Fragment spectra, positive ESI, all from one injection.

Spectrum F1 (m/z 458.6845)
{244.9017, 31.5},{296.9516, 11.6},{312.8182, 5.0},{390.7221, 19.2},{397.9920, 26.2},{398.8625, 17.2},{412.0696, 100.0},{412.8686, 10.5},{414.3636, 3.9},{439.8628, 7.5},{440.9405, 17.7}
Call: Reads as inorganic or metal-containing ion. Confidence 0.65. Eluted at 1991 s.

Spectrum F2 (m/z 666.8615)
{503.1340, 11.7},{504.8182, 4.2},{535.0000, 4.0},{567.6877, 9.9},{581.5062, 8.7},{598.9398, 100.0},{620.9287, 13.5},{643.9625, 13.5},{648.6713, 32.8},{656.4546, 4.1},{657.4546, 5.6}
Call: Reads as inorganic or metal-containing ion. Confidence 0.65. Eluted at 1912 s.

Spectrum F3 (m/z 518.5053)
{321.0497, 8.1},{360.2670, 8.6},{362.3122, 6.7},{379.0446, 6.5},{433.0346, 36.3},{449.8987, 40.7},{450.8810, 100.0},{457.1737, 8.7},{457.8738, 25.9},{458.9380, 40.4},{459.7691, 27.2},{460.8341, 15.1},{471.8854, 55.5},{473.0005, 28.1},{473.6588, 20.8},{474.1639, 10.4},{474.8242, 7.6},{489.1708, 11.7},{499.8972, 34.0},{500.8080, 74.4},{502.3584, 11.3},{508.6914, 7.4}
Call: Reads as inorganic or metal-containing ion. Confidence 0.65. Eluted at 1846 s.

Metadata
Organism: Mus musculus
Instrument: LTQ-FT Thermo Scientific
Genotype: wild type
Method: TG positive mode LC-MS, LTQ ion trap
Treatment: fed high-fat diet
Material: hepatocyte lipid droplets
Project: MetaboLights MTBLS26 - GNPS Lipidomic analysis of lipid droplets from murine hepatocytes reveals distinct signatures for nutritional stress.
